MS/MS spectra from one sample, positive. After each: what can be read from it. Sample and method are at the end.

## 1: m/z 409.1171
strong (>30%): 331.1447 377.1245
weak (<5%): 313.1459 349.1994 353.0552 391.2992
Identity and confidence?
Reads as metal adduct ion. This scan alone may not settle the call. RT 264 s.

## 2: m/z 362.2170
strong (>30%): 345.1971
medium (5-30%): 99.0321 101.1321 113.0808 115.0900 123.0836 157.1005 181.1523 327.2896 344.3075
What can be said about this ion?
The ion is C17H32NO7+. This scan alone may not settle the call. RT 275 s.

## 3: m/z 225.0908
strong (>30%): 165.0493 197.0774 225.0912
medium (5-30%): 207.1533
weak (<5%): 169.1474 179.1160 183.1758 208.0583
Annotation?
The ion is C15H13O2+. This scan alone may not settle the call. Some main peaks are unassigned, so the spectrum may be mixed. RT 272 s.

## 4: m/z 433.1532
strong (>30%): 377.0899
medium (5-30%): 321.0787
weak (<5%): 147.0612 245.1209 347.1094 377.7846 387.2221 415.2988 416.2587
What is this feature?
Losses from the precursor: C4H8 to 377.0899. Tentative formulas, best first: C20H25N4O5S+ (score 0.24, explains 68%). RT 262 s.

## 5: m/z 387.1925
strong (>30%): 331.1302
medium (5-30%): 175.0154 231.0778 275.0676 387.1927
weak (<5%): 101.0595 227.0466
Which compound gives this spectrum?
Losses from the precursor: C4H8 to 331.1302. Tentative formulas, best first: C19H32O6P+ (score 0.43, explains 100%). RT 271 s.

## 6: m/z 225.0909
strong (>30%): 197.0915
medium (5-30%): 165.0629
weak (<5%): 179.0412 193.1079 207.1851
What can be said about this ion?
The ion is C15H13O2+. This scan alone may not settle the call. Some main peaks are unassigned, so the spectrum may be mixed. RT 263 s.

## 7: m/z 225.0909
strong (>30%): 197.0959 [C14H13O+ loss of CO] 225.0908 [C15H13O2+ precursor]
medium (5-30%): 105.0332 [C7H5O+] 165.0698 [C13H9+ loss of C2H4O2]
weak (<5%): 133.0284
What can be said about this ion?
[M+H-H2O]+ of C15H14O3; best candidate, uncertain: methyl 2-hydroxy-2,2-diphenylacetate, COC(=O)C(O)(c1ccccc1)c1ccccc1. RT 262 s.
Ranked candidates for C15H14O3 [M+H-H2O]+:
- methyl 2-hydroxy-2,2-diphenylacetate, COC(=O)C(O)(c1ccccc1)c1ccccc1: 69%
- other: 31%

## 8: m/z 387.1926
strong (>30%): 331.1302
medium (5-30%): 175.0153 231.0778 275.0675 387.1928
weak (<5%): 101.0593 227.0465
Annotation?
Losses from the precursor: C4H8 to 331.1302. Tentative formulas, best first: C19H32O6P+ (score 0.36, explains 100%). RT 263 s.

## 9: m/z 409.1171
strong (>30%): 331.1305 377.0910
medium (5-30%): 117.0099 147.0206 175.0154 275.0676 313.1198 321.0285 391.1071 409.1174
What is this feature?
Reads as metal adduct ion. RT 263 s.

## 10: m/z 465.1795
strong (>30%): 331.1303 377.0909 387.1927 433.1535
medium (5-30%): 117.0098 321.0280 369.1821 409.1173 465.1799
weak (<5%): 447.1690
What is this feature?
Losses from the precursor: CH4O to 433.1535, C4H8 to 409.1173. Tentative formulas, best first: C20H35O8P2+ (score 0.55, explains 100%). If right, neutral C20H34O8P2, [M+H]+. Under C20H35O8P2+: main product ions: 447.1690 C20H33O7P2+, 433.1535 C19H31O7P2+, 409.1173 C16H27O8P2+, 377.0909 C15H23O7P2+, 369.1821 C19H30O5P+, 321.0280 C11H15O7P2+. RT 271 s.

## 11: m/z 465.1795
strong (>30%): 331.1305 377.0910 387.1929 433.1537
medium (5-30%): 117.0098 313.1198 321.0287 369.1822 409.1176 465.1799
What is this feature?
Losses from the precursor: CH4O to 433.1537, C4H8 to 409.1176. Tentative formulas, best first: C20H35O8P2+ (score 0.53, explains 100%). If right, neutral C20H34O8P2, [M+H]+. Under C20H35O8P2+: fragments: 433.1537 C19H31O7P2+, 409.1176 C16H27O8P2+, 377.0910 C15H23O7P2+, 369.1822 C19H30O5P+, 321.0287 C11H15O7P2+, 313.1198 C15H22O5P+. RT 260 s.

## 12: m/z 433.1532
strong (>30%): 377.0910 [C15H23O7P2+ loss of C4H8] 433.1536 [C19H31O7P2+ precursor]
medium (5-30%): 117.0099 147.0205 [C5H8O3P+] 244.9974 [C5H11O7P2+] 321.0284 [C11H15O7P2+]
weak (<5%): 165.0311 [C5H10O4P+] 175.0154 [C6H8O4P+] 241.0621 347.0804 [C14H21O6P2+ loss of C5H10O]
What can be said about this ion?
Ion formula probably C19H31O7P2+. RT 261 s.
Ranked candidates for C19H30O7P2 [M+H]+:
- CC(C)(C)c1ccc(OP2(=O)OCC3(COP(=O)(O)C3)CO2)c(C(C)(C)C)c1 (in silico): 16%
- other: 84%

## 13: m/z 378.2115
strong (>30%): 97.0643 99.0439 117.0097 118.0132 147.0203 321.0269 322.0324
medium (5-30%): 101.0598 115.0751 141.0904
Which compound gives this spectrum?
Ion formula probably C17H32NO8+. This spectrum alone may not be enough to confirm it. RT 257 s.

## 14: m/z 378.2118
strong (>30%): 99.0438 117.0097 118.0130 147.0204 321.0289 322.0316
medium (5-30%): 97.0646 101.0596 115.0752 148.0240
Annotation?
Ion formula probably C17H32NO8+. This spectrum alone may not be enough to confirm it. RT 266 s.

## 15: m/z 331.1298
strong (>30%): 175.0153 [C6H8O4P+] 331.1302 [C15H24O6P+ precursor]
medium (5-30%): 101.0594 [C5H9O2+] 227.0465 [C10H12O4P+] 231.0777 [C10H16O4P+] 275.0674 [C11H16O6P+ loss of C4H8]
weak (<5%): 181.0259
Which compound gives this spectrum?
Ion formula probably C15H24O6P+. RT 277 s.
Ranked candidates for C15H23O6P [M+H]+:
- CCCCOP(=O)(OCC1(CO)COC1)Oc1ccccc1 (in silico): 15%
- other: 85%

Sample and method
MS platform: LTQ Velos ETD
Preparation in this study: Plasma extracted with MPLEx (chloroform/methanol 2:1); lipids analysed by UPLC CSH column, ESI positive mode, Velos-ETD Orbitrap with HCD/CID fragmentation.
Method: LC-MS/MS lipidomics, positive mode
Run type: pooled QC
Data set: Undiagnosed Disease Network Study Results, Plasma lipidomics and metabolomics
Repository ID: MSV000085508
